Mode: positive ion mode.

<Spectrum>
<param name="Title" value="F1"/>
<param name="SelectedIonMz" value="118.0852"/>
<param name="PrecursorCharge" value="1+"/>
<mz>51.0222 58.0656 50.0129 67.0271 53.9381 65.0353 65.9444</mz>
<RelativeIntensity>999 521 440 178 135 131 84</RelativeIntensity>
<label>"C4H3+ (CH9NO2 lost)" "C3H8N+ (C2H4O2 lost)" "" "" "" "" ""</label>
</Spectrum>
The ion is C5H12NO2+. This scan alone may not settle the call. Retention time: 1.3 min.

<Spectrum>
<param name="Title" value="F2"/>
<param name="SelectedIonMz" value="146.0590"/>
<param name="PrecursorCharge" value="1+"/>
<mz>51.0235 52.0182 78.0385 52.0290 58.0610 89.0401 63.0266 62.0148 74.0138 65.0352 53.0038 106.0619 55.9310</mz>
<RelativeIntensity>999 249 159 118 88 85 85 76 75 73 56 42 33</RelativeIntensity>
<label>"C4H3+ (C5H5NO lost)" "C3H2N+ (C6H6O lost)" "" "" "" "" "" "" "" "" "" "" ""</label>
</Spectrum>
Best ion formula, uncertain: C9H8NO+. Retention time: 1.2 min.

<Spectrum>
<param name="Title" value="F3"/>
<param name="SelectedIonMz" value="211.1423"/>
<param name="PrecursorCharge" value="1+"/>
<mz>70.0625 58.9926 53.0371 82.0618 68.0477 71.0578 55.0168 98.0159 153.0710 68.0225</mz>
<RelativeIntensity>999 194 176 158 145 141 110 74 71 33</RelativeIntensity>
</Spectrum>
The ion is C11H19N2O2+. This scan alone may not settle the call. Much of the strong signal is not assigned to this ion. Retention time: 1.3 min.

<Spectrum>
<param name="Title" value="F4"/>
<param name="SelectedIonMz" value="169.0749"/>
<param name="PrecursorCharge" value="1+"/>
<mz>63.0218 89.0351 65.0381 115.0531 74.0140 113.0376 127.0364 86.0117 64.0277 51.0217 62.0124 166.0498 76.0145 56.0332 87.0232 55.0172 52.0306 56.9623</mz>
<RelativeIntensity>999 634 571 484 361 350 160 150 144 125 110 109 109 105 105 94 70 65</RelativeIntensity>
<label>"C5H3+" "" "C5H5+" "C9H7+ (C2H2N2 lost)" "" "C9H5+ (C2H4N2 lost)" "" "" "" "C4H3+" "" "" "" "" "" "" "" ""</label>
</Spectrum>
Tentatively Norharman, c1ccc2c(c1)[nH]c1cnccc12 (C11H8N2, [M+H]+). Retention time: 1.2 min.
Chance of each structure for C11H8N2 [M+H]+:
  Norharman, c1ccc2c(c1)[nH]c1cnccc12: 0.52
  C1=Cc2c[nH]c3cccc(c23)C=N1: 0.04
  none of these: 0.44

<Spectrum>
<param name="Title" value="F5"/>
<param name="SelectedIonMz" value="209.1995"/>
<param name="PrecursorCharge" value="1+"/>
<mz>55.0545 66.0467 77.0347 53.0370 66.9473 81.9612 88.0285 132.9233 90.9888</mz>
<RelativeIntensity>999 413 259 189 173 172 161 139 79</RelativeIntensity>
<label>"C4H7+" "" "" "C4H5+" "" "" "" "" ""</label>
</Spectrum>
The ion is C13H25N2+. This scan alone may not settle the call. Retention time: 1.6 min.
Chance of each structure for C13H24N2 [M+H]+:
  N,N'-dicyclohexylmethanimidamide, C(=NC1CCCCC1)NC1CCCCC1: 0.13
  none of these: 0.87

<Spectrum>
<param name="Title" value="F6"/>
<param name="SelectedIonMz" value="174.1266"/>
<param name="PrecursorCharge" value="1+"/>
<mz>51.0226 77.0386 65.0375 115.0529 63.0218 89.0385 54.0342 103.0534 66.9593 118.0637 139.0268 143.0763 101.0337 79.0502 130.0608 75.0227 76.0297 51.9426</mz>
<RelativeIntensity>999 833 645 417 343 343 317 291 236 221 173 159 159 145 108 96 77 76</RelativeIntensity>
<label>"C4H3+" "C6H5+ (C6H11N lost)" "C5H5+" "C9H7+ (C3H9N lost)" "C5H3+" "C7H5+ (C5H11N lost)" "C3H4N+" "C8H7+ (C4H9N lost)" "" "C8H8N+ (C4H8 lost)" "" "" "" "" "" "" "" ""</label>
</Spectrum>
Tentatively 2,2,4-Trimethyl-1,2-dihydroquinoline, CC1=CC(C)(C)Nc2ccccc21 (C12H15N, [M+H]+). Retention time: 1.4 min.
Chance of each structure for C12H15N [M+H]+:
  2,2,4-Trimethyl-1,2-dihydroquinoline, CC1=CC(C)(C)Nc2ccccc21: 0.53
  none of these: 0.47

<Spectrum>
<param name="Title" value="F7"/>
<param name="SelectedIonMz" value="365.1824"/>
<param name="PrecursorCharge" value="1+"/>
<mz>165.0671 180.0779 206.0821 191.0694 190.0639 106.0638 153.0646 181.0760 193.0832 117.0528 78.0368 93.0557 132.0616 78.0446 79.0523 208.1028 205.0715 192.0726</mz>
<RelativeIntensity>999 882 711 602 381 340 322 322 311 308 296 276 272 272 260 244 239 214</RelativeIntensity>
<label>"" "" "C11H12NO3+" "C11H11O3+" "C14H8N+" "C7H8N+" "C7H9N2O2+" "C12H9N2+" "" "C5H9O3+" "" "C3H9O3+" "" "" "C6H7+" "" "" ""</label>
</Spectrum>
Ion C22H25N2O3+, likely [M+H]+ of C22H24N2O3; structure open. This scan alone may not settle the call. Retention time: 1.7 min.

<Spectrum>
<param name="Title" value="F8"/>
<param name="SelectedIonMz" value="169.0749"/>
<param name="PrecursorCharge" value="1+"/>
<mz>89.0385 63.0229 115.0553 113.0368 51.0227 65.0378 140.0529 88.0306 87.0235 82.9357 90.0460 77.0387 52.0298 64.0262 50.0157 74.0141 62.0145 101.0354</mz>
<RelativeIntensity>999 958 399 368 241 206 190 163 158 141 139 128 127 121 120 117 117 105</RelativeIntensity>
<label>"C7H5+ (C4H4N2 lost)" "C5H3+" "C9H7+ (C2H2N2 lost)" "C9H5+ (C2H4N2 lost)" "C4H3+" "C5H5+" "" "" "" "" "" "C6H5+ (C5H4N2 lost)" "" "" "" "" "" ""</label>
</Spectrum>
Tentatively Norharman, c1ccc2c(c1)[nH]c1cnccc12 (C11H8N2, [M+H]+). Retention time: 1.1 min.
Chance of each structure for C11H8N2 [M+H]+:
  Norharman, c1ccc2c(c1)[nH]c1cnccc12: 0.52
  C1=Cc2c[nH]c3cccc(c23)C=N1: 0.04
  none of these: 0.44

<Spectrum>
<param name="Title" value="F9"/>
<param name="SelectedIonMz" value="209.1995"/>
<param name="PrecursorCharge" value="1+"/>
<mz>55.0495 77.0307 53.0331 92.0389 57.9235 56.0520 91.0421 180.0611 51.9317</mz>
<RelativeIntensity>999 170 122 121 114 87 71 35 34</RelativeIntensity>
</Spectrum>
The ion is C13H25N2+. This scan alone may not settle the call. Much of the strong signal is not assigned to this ion. Retention time: 1.6 min.

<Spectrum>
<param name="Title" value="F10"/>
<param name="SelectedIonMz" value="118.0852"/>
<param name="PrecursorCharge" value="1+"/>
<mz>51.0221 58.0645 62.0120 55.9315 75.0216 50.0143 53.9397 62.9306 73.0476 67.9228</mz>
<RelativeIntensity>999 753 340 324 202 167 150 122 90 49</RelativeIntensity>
<label>"C4H3+ (CH9NO2 lost)" "C3H8N+ (C2H4O2 lost)" "" "" "" "" "" "" "" ""</label>
</Spectrum>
The ion is C5H12NO2+. This scan alone may not settle the call. Retention time: 1.1 min.

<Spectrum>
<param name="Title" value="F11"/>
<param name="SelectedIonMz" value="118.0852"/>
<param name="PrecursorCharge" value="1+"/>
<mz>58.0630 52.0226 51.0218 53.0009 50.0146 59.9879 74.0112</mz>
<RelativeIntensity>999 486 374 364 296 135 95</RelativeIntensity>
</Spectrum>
The ion is C5H12NO2+. This scan alone may not settle the call. Much of the strong signal is not assigned to this ion. Retention time: 1.3 min.

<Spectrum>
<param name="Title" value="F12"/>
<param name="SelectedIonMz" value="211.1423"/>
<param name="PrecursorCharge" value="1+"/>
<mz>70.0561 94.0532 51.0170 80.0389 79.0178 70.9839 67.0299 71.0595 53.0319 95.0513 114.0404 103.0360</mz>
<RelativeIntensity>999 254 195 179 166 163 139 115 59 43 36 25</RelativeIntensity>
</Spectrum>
Best ion formula, uncertain: C11H19N2O2+. This scan alone may not settle the call. Much of the strong signal is not assigned to this ion. Retention time: 1.3 min.

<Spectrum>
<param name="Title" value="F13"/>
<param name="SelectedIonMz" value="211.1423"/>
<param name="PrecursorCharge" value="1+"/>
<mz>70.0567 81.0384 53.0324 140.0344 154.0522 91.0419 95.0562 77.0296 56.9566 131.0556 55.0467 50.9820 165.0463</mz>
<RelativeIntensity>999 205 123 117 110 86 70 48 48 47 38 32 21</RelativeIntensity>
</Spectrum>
Best ion formula, uncertain: C11H19N2O2+. This scan alone may not settle the call. Much of the strong signal is not assigned to this ion. Retention time: 1.3 min.

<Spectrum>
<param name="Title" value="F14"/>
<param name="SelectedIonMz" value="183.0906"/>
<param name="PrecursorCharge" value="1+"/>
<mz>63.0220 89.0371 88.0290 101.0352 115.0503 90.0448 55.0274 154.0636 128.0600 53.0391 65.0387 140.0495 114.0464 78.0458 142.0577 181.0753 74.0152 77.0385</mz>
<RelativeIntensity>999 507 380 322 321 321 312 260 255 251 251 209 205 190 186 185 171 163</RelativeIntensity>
<label>"C5H3+" "C7H5+ (C5H6N2 lost)" "" "" "" "" "C2H3N2+" "C11H8N+ (CH3N lost)" "" "C4H5+" "C5H5+" "C10H6N+ (C2H5N lost)" "" "" "" "" "" "C6H5+"</label>
</Spectrum>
Best ion formula, uncertain: C12H11N2+. Retention time: 1.2 min.
Chance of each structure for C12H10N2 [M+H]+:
  5,10-dihydrophenazine, c1ccc2c(c1)Nc1ccccc1N2: 0.08
  Marinoquinoline A, Cc1nc2ccccc2c2cc[nH]c12: 0.03
  9H-pyrrolo[2,1-c][1,4]benzodiazepine, C1=CC2=CN=c3ccccc3=CN2C1: 0.03
  none of these: 0.86

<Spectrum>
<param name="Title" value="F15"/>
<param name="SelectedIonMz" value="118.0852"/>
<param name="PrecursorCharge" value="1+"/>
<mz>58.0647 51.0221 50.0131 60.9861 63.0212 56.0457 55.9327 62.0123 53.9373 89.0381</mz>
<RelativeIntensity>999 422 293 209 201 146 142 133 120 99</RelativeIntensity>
<label>"C3H8N+ (C2H4O2 lost)" "C4H3+ (CH9NO2 lost)" "" "" "" "" "" "" "" ""</label>
</Spectrum>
The ion is C5H12NO2+. This scan alone may not settle the call. Retention time: 1.3 min.

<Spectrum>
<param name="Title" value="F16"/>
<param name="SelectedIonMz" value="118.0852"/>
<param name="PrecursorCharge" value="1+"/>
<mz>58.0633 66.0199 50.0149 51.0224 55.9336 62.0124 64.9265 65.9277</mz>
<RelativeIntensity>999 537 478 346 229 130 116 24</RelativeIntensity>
<label>"C3H8N+ (C2H4O2 lost)" "" "" "C4H3+ (CH9NO2 lost)" "" "" "" ""</label>
</Spectrum>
Best ion formula, uncertain: C5H12NO2+. Retention time: 1.2 min.

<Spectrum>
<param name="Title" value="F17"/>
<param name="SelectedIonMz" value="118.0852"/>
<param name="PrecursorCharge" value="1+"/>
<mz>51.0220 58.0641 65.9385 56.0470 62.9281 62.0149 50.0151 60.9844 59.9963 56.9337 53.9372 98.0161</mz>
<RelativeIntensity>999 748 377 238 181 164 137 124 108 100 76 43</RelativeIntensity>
<label>"C4H3+ (CH9NO2 lost)" "C3H8N+ (C2H4O2 lost)" "" "" "" "" "" "" "" "" "" ""</label>
</Spectrum>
The ion is C5H12NO2+. This scan alone may not settle the call. Retention time: 1.4 min.

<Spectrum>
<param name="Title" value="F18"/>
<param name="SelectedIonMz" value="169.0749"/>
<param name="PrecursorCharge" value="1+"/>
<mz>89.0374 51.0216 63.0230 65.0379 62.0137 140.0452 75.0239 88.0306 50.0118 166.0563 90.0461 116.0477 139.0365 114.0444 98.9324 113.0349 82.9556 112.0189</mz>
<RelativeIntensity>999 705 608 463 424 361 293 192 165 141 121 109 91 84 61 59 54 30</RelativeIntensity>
<label>"C7H5+ (C4H4N2 lost)" "C4H3+" "C5H3+" "C5H5+" "" "" "" "" "" "" "" "C8H6N+ (C3H3N lost)" "" "" "" "" "" ""</label>
</Spectrum>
Tentatively Norharman, c1ccc2c(c1)[nH]c1cnccc12 (C11H8N2, [M+H]+). Retention time: 1.2 min.
Chance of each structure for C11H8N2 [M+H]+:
  Norharman, c1ccc2c(c1)[nH]c1cnccc12: 0.51
  C1=Cc2c[nH]c3cccc(c23)C=N1: 0.04
  none of these: 0.45

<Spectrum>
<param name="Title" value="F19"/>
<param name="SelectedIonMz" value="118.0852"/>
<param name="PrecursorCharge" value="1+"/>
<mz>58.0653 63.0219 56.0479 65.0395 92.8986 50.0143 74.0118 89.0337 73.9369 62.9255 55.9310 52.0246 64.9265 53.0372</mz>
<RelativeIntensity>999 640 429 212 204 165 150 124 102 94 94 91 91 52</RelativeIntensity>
<label>"C3H8N+ (C2H4O2 lost)" "" "C3H6N+ (C2H6O2 lost)" "C5H5+ (2 H2O + NH3 lost)" "" "" "" "" "" "" "" "" "" "C4H5+ (CH7NO2 lost)"</label>
</Spectrum>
Best ion formula, uncertain: C5H12NO2+. Retention time: 1.5 min.

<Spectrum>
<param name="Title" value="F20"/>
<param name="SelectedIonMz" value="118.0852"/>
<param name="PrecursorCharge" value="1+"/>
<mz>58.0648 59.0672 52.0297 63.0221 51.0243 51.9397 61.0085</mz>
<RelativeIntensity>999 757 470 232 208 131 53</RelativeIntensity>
<label>"C3H8N+ (C2H4O2 lost)" "" "" "" "C4H3+ (CH9NO2 lost)" "" ""</label>
</Spectrum>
Best ion formula, uncertain: C5H12NO2+. Retention time: 1.4 min.

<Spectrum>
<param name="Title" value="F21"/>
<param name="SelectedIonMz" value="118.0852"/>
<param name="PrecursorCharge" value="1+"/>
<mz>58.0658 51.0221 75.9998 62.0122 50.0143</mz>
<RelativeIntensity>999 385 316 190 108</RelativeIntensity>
<label>"C3H8N+ (C2H4O2 lost)" "C4H3+ (CH9NO2 lost)" "" "" ""</label>
</Spectrum>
Best ion formula, uncertain: C5H12NO2+. Retention time: 1.7 min.

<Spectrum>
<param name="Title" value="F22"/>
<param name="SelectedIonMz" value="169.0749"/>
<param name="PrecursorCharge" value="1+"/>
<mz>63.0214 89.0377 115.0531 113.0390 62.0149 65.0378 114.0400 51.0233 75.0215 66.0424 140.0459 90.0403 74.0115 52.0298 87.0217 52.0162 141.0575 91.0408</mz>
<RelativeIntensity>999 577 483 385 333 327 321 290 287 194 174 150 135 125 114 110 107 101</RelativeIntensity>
<label>"C5H3+" "C7H5+ (C4H4N2 lost)" "C9H7+ (C2H2N2 lost)" "C9H5+ (C2H4N2 lost)" "" "C5H5+" "" "C4H3+" "" "" "" "" "" "" "" "" "" ""</label>
</Spectrum>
Tentatively Norharman, c1ccc2c(c1)[nH]c1cnccc12 (C11H8N2, [M+H]+). Retention time: 1.1 min.
Chance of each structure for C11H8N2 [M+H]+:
  Norharman, c1ccc2c(c1)[nH]c1cnccc12: 0.53
  C1=Cc2c[nH]c3cccc(c23)C=N1: 0.04
  none of these: 0.43

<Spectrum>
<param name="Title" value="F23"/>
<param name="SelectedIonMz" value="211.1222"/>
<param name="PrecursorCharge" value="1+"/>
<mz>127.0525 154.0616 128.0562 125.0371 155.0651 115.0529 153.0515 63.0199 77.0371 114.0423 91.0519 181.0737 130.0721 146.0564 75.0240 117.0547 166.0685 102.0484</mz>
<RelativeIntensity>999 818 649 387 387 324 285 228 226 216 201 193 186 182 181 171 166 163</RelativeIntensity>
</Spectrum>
Ion C14H15N2+, likely [M+H]+ of C14H14N2; structure open. Much of the strong signal is not assigned to this ion. Retention time: 1.4 min.

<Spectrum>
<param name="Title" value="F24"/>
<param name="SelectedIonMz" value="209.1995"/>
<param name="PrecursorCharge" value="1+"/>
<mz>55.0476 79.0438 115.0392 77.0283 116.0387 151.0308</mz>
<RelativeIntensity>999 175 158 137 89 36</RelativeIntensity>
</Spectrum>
The ion is C13H25N2+. This scan alone may not settle the call. Much of the strong signal is not assigned to this ion. Retention time: 1.6 min.

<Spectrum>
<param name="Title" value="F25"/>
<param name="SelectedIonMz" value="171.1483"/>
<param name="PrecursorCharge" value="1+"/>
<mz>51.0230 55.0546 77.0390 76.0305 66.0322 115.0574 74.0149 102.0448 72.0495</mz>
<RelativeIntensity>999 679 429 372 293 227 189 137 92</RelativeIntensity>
<label>"C4H3+" "C4H7+" "C6H5+ (C3H14N2O lost)" "" "C4H4N+" "" "" "" ""</label>
</Spectrum>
Ion C9H19N2O+, likely [M+H]+ of C9H18N2O; structure open. This scan alone may not settle the call. Retention time: 1.7 min.

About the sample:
Species: Antarctic bacteria
Mass spectrometer: Agilent QTOF
Preparation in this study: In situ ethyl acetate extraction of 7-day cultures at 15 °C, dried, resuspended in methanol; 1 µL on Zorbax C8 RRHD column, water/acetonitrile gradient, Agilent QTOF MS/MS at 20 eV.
Medium: ISP4
Title: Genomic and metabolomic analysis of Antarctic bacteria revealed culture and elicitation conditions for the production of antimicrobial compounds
Keywords: Metabolome, Antarctic, Bacteria
Repository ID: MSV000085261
